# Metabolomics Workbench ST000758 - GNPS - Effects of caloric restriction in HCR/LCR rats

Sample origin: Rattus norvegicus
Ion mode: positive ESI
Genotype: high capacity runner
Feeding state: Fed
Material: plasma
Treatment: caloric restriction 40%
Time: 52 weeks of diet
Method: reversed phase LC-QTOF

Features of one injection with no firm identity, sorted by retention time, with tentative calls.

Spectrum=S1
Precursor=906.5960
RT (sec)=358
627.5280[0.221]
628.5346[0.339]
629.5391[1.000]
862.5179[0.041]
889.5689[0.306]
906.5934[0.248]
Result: The ion is C47H87NO13P+. Likely class: Glycerophospholipids. What was isolated is the M+2 isotope of that ion. (p = 0.92)

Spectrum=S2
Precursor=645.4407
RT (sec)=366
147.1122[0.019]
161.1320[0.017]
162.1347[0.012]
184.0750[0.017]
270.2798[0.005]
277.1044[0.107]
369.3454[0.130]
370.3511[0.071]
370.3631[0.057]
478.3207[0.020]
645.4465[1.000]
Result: Low-mass fragments fit 161.1320 C12H17+, 147.1122 C6H15N2O2+. No confident formula. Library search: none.

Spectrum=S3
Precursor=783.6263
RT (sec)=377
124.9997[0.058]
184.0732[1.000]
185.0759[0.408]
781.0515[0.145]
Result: Tentatively the lipid SM 40:4;O2 (C45H85N2O6P, [M+H]+). What was isolated is the M+2 isotope of that ion. (p = 0.64)

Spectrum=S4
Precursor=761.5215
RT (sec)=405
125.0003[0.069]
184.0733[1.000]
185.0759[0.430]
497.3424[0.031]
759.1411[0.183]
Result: Likely the lipid SM 38:8;O3 (C43H73N2O7P, [M+H]+). (p = 0.74).
Peak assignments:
184.0733 C5H15NO4P+
125.0003 C2H6O4P+

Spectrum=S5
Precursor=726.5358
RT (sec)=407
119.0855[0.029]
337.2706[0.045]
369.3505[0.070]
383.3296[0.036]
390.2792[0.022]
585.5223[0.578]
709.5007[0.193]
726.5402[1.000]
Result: Low-mass fragments fit 119.0855 C9H11+. No confident formula. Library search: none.

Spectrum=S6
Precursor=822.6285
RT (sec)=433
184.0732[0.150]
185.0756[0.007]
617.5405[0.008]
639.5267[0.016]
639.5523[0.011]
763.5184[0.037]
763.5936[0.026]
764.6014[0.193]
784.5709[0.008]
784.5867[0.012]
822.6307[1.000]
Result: Tentative composition C48H87NO7P+. What was isolated is the M+2 isotope of that ion.

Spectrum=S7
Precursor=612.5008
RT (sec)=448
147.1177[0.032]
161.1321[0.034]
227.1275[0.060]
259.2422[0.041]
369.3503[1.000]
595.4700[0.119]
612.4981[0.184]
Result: Tentative composition C39H66NO4+. Likely class: Steroids and steroid derivatives. (p = 0.70).
Peak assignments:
612.4981 C39H66NO4+ (precursor)
595.4700 C39H63O4+ loss of NH3
369.3503 C27H45+
259.2422 C19H31+
227.1275 C12H19O4+

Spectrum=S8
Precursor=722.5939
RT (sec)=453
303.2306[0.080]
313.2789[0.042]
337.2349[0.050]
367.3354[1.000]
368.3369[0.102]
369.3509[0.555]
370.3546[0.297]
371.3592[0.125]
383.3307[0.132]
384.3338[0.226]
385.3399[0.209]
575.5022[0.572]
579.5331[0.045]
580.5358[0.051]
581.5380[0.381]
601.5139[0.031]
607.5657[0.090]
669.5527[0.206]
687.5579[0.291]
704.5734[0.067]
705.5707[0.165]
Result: Losses from the precursor: NH3 to 705.5707, H2O + NH3 to 687.5579. No confident formula. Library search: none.

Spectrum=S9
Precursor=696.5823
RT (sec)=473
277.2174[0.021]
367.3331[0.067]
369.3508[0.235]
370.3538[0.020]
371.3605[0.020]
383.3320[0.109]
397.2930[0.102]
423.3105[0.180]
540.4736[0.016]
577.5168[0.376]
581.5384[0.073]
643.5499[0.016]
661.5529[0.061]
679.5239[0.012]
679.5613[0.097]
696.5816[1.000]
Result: Tentative composition C45H76NO4+. What was isolated is the M+2 isotope of that ion. (p = 0.52)

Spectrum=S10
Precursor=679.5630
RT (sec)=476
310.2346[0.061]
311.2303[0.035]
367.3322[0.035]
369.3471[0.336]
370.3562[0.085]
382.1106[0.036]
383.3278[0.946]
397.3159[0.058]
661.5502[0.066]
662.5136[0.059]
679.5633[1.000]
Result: Tentative composition C45H75O4+. A better scan would help confirm this.

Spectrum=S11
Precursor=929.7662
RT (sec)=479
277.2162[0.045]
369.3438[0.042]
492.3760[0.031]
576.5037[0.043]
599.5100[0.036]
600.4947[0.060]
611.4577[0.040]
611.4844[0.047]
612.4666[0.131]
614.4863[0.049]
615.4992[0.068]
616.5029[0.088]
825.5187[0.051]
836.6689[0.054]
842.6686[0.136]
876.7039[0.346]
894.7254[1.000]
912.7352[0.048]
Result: Tentative composition C57H102NO8+. What was isolated is the M+1 isotope of that ion.

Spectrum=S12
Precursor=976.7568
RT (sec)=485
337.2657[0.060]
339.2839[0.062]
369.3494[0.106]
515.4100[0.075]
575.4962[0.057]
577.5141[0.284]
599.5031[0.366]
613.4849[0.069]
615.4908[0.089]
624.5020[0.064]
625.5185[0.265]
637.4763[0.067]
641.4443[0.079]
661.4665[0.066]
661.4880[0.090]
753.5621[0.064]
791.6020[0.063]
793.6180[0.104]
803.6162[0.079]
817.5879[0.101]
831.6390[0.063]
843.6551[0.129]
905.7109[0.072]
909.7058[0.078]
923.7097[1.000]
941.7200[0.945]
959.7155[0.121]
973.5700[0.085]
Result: Likely the lipid Hex2Cer 42:1;O2 (C54H103NO13, [M+H]+). What was isolated is the M+2 isotope of that ion. (p = 0.73)

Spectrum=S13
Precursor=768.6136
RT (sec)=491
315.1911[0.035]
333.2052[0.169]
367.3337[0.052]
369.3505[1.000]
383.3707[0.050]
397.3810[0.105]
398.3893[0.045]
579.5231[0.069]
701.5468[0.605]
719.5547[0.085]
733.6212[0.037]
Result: Likely formula C48H78O6 ([M+NH4]+, ion C48H82NO6+). (p = 0.71).
Peak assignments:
701.5468 C47H73O4+ loss of CH9NO2
397.3810 C29H49+
369.3505 C27H45+
333.2052 C20H29O4+

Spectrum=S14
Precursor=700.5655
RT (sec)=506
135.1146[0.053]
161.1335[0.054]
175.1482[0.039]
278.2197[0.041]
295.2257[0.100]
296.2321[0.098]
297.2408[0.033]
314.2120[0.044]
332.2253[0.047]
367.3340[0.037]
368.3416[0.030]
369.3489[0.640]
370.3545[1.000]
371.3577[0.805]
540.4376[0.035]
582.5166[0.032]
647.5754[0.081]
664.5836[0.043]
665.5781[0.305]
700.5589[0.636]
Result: The ion is C47H74NO3+. Another ion of the same compound would help confirm this.

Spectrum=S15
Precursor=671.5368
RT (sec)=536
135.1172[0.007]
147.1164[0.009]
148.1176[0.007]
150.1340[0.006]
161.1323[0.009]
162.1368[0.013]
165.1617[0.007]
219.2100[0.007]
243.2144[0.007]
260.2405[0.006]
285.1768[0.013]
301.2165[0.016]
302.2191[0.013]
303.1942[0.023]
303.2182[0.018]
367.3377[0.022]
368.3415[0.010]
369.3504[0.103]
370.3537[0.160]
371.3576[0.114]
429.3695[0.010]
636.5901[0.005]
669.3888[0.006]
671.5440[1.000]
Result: Low-mass fragments fit 161.1323 C12H17+, 147.1164 C11H15+. No confident formula. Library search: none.

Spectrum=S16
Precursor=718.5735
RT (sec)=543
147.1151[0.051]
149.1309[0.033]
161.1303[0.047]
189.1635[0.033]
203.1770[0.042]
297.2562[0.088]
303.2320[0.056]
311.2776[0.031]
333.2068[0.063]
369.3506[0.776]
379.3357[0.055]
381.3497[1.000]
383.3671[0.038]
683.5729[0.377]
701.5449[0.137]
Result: Likely formula C47H72O4 ([M+NH4]+, ion C47H76NO4+). A better scan would help confirm this. (p = 0.81).
Candidates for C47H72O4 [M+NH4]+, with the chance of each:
CCCCC1CCC(c2ccc(OC(=O)CCC(=O)OC3CCC4(C)C(=CCC5C4CCC4(C)C(C(C)CCCC(C)C)CCC54)C3)cc2)CC1 (0.12)
CC(C)CCCC(C)C1CCC2C3CC=C4CC(OC(=O)CCCC=CCC5C=CC(=O)C5=CC=CCCCCCO)CCC4(C)C3CCC12C (in silico) (0.04)
none of these (0.84)
Peak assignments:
381.3497 C28H45+
379.3357 C28H43+
369.3506 C27H45+
333.2068 C20H29O4+
303.2320 C20H31O2+
297.2562 C22H33+

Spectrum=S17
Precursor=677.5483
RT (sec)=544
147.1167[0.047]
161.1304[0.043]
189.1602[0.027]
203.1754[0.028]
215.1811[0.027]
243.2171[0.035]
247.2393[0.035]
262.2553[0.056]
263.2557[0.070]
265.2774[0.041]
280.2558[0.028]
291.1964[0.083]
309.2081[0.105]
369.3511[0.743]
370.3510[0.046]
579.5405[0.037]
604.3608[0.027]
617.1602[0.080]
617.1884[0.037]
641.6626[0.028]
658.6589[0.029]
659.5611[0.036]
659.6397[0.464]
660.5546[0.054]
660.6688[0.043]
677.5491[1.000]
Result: Tentative composition C45H73O4+. (p = 0.54).
Peak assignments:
677.5491 C45H73O4+ (precursor)
369.3511 C27H45+
291.1964 C18H27O3+
147.1167 C11H15+

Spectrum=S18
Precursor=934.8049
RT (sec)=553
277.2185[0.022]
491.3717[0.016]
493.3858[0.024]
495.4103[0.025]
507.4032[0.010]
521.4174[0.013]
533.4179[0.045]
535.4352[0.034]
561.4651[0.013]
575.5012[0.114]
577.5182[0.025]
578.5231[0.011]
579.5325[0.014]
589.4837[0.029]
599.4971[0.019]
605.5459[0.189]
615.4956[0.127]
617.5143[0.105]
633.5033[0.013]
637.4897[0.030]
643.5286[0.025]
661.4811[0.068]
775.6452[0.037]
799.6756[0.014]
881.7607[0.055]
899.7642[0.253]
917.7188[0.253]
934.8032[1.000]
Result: Tentative composition C57H108NO8+. This spectrum alone may not be enough to confirm it.

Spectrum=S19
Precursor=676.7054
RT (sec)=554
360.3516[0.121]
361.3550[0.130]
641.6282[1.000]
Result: Likely inorganic or metal-containing ion. (p = 0.80)
